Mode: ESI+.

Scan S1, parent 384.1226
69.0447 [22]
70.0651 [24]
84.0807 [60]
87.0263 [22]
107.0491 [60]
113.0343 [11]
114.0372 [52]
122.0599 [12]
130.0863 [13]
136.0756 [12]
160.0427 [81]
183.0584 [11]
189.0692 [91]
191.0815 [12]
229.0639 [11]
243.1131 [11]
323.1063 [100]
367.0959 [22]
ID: C16H22N3O6S+; most likely C16H21N3O6S as [M+H]+. No structure assigned. Likely class: Carboxylic acids and derivatives. Elutes at 2.6 min.
Annotated peaks: 69.0447: C3H5N2+ | 70.0651: C4H8N+ | 84.0807: C5H10N+ | 87.0263: C4H7S+ | 107.0491: C7H7O+ | 113.0343: C4H5N2O2+ | 114.0372: C5H8NS+ | 122.0599: C7H8NO+ | 130.0863: C6H12NO2+ | 136.0756: C8H10NO+ | 160.0427: C6H10NO2S+ | 183.0584: C8H11N2OS+ | 191.0815: C10H11N2O2+ loss of C6H11NO4S | 229.0639: C9H13N2O3S+ loss of C7H9NO3 | 243.1131: C14H15N2O2+ loss of C2H7NO4S | 323.1063: C15H19N2O4S+ loss of CH3NO2 | 367.0959: C16H19N2O6S+ loss of NH3
Chance of each structure for C16H21N3O6S [M+H]+: amoxicilloic acid, CC1(C)SC(C(NC(=O)C(N)c2ccc(O)cc2)C(=O)O)NC1C(=O)O 50% | CC(C)(S)C(N=CC(NC(=O)C(N)c1ccc(O)cc1)C(=O)O)C(=O)O 4% | other 46%

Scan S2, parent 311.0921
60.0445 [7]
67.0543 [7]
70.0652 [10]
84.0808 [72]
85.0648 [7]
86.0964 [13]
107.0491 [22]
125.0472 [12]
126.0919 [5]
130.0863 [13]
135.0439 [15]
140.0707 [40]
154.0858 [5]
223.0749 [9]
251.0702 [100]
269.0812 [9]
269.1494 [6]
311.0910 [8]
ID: Precursor loses C2H4O2 to 251.0702. Small ions: 140.0707 C7H10NO2+, 130.0863 C6H12NO2+, 107.0491 C7H7O+, 86.0964 C5H12N+, 85.0648 C5H9O+, 84.0808 C5H10N+, 70.0652 C4H8N+, 67.0543 C5H7+, 60.0445 C2H6NO+. Elutes at 2.6 min.

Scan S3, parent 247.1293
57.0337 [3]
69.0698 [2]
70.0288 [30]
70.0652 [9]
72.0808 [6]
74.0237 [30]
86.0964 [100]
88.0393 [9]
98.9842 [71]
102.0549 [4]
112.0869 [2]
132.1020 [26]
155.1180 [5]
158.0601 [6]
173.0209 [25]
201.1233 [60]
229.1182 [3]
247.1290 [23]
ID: C10H19N2O5+; most likely C10H18N2O5 as [M+H]+. No structure assigned. This scan alone may not settle the call. Elutes at 2.6 min.
Annotated peaks: 70.0288: C3H4NO+ loss of C7H15NO4 | 70.0652: C4H8N+ loss of C6H11NO5 | 72.0808: C4H10N+ loss of C6H9NO5 | 74.0237: C2H4NO2+ loss of C8H15NO3 | 86.0964: C5H12N+ loss of C5H7NO5 | 88.0393: C3H6NO2+ loss of C7H13NO3 | 102.0549: C4H8NO2+ loss of C6H11NO3 | 132.1020: C6H14NO2+ loss of C4H5NO3 | 155.1180: C8H15N2O+ loss of C2H4O4 | 158.0601: C10H8NO+ loss of H11NO4 | 201.1233: C9H17N2O3+ loss of CH2O2 | 247.1290: C10H19N2O5+ precursor
Chance of each structure for C10H18N2O5 [M+H]+: Asp-Ile, CCC(C)C(NC(=O)C(N)CC(=O)O)C(=O)O 8% | beta-Aspartylleucine, CC(C)CC(NC(=O)CC(N)C(=O)O)C(=O)O 6% | aspartylleucine, CC(C)CC(NC(=O)C(N)CC(=O)O)C(=O)O 6% | beta-Asp-Ile, CCC(C)C(NC(=O)CC(N)C(=O)O)C(=O)O 6% | Leu-Asp, CC(C)CC(N)C(=O)NC(CC(=O)O)C(=O)O 6% | other 68%

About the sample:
Species: Mus musculus
Mass spectrometer: Q Exactive
Material: feces
Method: Q Exactive
Strain: C57BL/6J
Data set: Hyperglycemic Gut Antibiotic Resilience
Accession: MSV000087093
